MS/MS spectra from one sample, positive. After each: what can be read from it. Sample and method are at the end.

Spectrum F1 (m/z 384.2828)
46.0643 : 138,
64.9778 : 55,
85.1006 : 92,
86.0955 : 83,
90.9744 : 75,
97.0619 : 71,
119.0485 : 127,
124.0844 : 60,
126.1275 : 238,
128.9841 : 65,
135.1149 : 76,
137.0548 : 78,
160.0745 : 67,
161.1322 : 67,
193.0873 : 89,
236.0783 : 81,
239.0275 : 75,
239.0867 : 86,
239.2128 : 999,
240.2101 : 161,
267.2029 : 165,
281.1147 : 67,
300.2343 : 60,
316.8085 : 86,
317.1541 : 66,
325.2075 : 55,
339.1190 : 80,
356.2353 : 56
Fragments with one fitting formula: 161.1322 C12H17+, 126.1275 C8H16N+, 86.0955 C5H12N+, 85.1006 C6H13+, 46.0643 C2H8N+. RT 9.3 min.

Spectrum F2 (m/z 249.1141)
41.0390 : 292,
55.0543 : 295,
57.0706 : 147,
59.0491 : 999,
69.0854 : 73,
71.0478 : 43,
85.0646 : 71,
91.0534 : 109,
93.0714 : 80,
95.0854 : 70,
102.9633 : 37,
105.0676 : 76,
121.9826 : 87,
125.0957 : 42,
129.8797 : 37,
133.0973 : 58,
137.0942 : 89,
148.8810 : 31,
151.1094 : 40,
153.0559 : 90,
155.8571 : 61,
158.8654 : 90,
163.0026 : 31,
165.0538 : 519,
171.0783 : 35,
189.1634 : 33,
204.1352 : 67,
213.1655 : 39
Fragments with one fitting formula: 95.0854 C7H11+, 59.0491 C3H7O+, 57.0706 C4H9+, 55.0543 C4H7+, 41.0390 C3H5+. Formula candidates: C14H17O4+ (score 0.20, explains 59%). RT 9.3 min.

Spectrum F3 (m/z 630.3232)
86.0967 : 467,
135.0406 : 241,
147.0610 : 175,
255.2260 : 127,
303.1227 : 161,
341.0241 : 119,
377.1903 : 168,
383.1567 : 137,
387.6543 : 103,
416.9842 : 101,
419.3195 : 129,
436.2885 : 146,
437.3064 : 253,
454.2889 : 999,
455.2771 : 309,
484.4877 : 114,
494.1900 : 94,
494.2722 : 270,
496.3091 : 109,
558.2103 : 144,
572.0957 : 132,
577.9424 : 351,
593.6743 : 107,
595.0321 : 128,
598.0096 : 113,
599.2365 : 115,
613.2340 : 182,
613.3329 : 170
Losses from the precursor: C6H8O6 to 454.2889. Fragments with one fitting formula: 86.0967 C5H12N+. RT 9.3 min.

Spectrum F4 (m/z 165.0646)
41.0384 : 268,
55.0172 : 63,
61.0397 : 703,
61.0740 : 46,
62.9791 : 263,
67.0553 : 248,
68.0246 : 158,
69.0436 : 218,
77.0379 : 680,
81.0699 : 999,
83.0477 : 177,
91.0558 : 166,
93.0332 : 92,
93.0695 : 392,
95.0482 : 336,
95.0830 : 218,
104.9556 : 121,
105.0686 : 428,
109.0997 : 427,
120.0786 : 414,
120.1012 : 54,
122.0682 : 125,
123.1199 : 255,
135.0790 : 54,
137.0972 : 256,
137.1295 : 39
Fragments with one fitting formula: 93.0695 C7H9+, 81.0699 C6H9+, 77.0379 C6H5+, 69.0436 C3H5N2+, 67.0553 C5H7+, 55.0172 C3H3O+, 41.0384 C3H5+. RT 9.3 min.

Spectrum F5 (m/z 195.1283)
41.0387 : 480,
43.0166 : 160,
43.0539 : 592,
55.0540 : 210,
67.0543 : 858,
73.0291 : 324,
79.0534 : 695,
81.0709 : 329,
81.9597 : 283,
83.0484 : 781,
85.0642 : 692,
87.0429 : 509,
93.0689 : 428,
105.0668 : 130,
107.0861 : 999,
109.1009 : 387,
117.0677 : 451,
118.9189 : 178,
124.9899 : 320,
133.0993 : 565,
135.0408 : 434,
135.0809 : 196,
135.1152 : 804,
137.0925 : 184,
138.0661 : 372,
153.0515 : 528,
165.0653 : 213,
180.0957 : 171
Unknown. RT 9.3 min.

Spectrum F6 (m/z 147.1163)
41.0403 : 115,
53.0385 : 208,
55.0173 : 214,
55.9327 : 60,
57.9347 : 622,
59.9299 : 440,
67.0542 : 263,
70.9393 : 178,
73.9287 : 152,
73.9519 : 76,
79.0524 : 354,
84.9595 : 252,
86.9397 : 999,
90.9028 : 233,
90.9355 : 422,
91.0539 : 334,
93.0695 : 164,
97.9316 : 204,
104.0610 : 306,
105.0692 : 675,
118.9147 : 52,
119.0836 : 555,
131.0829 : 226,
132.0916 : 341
Ion formula probably C11H15+. Some main peaks are unassigned, so the spectrum may be mixed. RT 9.4 min.

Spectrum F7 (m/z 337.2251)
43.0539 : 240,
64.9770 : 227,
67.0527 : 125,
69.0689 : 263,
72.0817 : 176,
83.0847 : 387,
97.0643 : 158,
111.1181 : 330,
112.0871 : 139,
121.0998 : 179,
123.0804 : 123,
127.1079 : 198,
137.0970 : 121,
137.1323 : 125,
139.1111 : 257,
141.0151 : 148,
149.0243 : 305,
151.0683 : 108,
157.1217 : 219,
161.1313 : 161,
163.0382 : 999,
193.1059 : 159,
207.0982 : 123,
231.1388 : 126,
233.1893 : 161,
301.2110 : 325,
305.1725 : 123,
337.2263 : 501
Fragments with one fitting formula: 137.1323 C10H17+, 137.0970 C9H13O+, 83.0847 C6H11+, 72.0817 C4H10N+, 69.0689 C5H9+, 43.0539 C3H7+. RT 9.4 min.

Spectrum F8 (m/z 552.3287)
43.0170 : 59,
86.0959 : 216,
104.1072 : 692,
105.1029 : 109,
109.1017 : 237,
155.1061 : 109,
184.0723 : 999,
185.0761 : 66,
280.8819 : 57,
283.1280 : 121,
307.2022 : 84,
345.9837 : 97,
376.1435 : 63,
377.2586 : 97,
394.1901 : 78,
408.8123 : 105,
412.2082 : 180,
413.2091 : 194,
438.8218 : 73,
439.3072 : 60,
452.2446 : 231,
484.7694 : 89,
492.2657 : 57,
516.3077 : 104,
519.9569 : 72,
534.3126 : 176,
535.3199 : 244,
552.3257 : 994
Ion formula probably C26H51NO9P+. RT 9.4 min.
Assigned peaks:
- m/z 43.0170 C2H3O+
- m/z 86.0959 C5H12N+
- m/z 104.1072 C5H14NO+
- m/z 109.1017 C8H13+
- m/z 155.1061 C9H15O2+
- m/z 184.0723 C5H15NO4P+
- m/z 283.1280 C11H24O6P+
- m/z 307.2022 C15H32O4P+
- m/z 412.2082 C17H35NO8P+
- m/z 439.3072 C25H43O6+
- m/z 516.3077 C26H47NO7P+ (loss of 2 H2O)
- m/z 552.3257 C26H51NO9P+ precursor

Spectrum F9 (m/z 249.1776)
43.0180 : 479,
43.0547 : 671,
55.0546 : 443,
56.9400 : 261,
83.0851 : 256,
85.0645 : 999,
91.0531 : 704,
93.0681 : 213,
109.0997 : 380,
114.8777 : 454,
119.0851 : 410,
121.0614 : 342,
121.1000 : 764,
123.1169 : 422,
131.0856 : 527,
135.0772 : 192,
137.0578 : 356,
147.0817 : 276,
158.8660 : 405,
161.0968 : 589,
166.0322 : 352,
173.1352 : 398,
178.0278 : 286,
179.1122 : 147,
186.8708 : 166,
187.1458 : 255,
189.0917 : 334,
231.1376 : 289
Fragments with one fitting formula: 43.0547 C3H7+, 43.0180 C2H3O+. RT 9.4 min.

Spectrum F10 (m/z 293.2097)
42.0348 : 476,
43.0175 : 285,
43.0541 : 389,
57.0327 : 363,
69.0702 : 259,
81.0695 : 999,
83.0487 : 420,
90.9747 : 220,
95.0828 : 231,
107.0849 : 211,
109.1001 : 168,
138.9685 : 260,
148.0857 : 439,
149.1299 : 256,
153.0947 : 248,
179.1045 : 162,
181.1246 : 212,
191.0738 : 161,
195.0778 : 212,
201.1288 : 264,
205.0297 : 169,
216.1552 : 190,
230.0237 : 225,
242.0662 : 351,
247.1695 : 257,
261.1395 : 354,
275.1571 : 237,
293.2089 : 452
Fragments with one fitting formula: 107.0849 C8H11+, 81.0695 C6H9+, 69.0702 C5H9+, 57.0327 C3H5O+, 43.0541 C3H7+, 43.0175 C2H3O+, 42.0348 C2H4N+. RT 9.4 min.

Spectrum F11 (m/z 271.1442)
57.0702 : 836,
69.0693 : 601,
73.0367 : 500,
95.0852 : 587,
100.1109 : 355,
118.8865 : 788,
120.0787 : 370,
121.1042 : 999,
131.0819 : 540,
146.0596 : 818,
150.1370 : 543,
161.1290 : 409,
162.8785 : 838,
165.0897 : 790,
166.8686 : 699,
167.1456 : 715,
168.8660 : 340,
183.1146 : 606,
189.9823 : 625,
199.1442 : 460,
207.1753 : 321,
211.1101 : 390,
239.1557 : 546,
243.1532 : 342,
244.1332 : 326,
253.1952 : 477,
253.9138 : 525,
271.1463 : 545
Losses from the precursor: HCN to 244.1332. Fragments with one fitting formula: 100.1109 C6H14N+, 95.0852 C7H11+, 69.0693 C5H9+, 57.0702 C4H9+. RT 9.5 min.

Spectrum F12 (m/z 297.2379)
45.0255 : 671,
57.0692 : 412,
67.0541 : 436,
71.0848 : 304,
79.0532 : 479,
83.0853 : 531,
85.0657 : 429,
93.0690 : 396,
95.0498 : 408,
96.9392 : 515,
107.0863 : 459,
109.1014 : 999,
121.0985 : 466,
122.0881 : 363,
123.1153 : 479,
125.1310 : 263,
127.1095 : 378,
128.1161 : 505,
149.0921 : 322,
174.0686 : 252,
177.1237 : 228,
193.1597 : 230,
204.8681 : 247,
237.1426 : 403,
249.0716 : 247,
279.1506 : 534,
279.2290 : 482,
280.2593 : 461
Fragments with one fitting formula: 109.1014 C8H13+, 107.0863 C8H11+, 95.0498 C6H7O+, 85.0657 C5H9O+, 83.0853 C6H11+, 71.0848 C5H11+, 67.0541 C5H7+, 57.0692 C4H9+. RT 9.5 min.

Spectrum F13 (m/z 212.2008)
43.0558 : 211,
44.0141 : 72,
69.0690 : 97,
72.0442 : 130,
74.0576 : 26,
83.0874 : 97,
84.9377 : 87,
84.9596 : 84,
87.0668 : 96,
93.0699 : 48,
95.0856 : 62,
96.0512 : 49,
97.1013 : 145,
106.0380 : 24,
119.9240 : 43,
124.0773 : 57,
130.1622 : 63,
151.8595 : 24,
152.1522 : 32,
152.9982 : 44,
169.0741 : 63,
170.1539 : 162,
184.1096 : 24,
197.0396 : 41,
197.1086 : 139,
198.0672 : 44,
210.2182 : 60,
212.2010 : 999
The ion is C13H26NO+. RT 9.5 min.

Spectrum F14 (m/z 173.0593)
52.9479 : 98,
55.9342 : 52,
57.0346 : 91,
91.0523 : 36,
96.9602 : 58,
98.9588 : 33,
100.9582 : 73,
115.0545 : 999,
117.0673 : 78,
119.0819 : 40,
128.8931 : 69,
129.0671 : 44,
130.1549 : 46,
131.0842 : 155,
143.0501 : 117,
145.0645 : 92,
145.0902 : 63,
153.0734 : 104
Likely formula C11H8O2 ([M+H]+, ion C11H9O2+). RT 9.5 min.
Assigned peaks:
- m/z 57.0346 C3H5O+
- m/z 115.0545 C9H7+ (loss of C2H2O2)
- m/z 143.0501 C10H7O+ (loss of CH2O)
- m/z 145.0645 C10H9O+ (loss of CO)
Candidates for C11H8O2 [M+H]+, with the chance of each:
- 2,3-Methylenedioxynaphthalene, c1ccc2cc3c(cc2c1)OCO3 (0.11)
- none of these (0.89)

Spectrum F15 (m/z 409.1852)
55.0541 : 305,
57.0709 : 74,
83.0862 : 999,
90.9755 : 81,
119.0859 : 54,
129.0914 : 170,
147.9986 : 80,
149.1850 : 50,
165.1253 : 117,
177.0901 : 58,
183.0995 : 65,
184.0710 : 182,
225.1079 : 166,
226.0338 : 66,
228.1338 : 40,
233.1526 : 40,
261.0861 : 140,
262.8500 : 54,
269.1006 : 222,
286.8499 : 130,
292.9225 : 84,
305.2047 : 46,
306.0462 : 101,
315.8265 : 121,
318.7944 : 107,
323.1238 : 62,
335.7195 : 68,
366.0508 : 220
Fragments with one fitting formula: 129.0914 C7H13O2+, 119.0859 C9H11+, 83.0862 C6H11+, 57.0709 C4H9+, 55.0541 C4H7+. RT 9.5 min.

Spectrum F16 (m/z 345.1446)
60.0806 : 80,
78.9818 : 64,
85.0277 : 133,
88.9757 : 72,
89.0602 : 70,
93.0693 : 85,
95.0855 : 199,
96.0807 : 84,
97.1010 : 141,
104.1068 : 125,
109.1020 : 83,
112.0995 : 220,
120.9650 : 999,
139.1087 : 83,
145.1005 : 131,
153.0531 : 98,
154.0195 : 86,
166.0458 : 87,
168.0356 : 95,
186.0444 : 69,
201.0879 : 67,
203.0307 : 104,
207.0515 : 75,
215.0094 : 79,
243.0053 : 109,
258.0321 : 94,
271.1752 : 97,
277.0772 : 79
Fragments with one fitting formula: 145.1005 C11H13+, 109.1020 C8H13+, 104.1068 C5H14NO+, 97.1010 C7H13+, 96.0807 C6H10N+, 95.0855 C7H11+, 93.0693 C7H9+, 89.0602 C4H9O2+, 60.0806 C3H10N+. RT 9.5 min.

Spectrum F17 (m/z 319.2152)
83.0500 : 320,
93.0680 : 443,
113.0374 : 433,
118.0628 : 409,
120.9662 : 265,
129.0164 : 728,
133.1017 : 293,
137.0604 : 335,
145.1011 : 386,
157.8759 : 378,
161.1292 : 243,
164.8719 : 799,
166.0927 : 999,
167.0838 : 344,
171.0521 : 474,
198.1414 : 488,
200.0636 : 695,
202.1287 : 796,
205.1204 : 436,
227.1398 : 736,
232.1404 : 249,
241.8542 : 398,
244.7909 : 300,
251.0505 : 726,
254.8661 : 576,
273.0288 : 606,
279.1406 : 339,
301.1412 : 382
Fragments with one fitting formula: 145.1011 C11H13+, 133.1017 C10H13+, 83.0500 C5H7O+. RT 9.5 min.

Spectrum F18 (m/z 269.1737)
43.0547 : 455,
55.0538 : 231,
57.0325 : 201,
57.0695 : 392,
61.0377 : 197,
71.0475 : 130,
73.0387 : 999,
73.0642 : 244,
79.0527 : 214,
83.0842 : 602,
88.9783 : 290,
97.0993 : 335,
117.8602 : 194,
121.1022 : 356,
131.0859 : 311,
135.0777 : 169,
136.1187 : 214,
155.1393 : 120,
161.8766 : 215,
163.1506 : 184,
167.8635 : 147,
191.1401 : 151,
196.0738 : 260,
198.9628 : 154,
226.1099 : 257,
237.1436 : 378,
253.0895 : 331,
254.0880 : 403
Fragments with one fitting formula: 121.1022 C9H13+, 83.0842 C6H11+, 57.0695 C4H9+, 57.0325 C3H5O+, 55.0538 C4H7+, 43.0547 C3H7+. RT 9.5 min.

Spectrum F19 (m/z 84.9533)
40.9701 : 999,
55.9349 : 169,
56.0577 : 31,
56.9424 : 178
Likely inorganic or metal-containing ion. RT 9.6 min.

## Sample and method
Organism: Homo sapiens
MS platform: 6545 Q-TOF LC/MS
Method: reversed-phase LC
Dose: 5 uL injection
Project: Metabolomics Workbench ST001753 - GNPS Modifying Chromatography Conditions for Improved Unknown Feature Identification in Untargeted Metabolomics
Keywords: GNPS
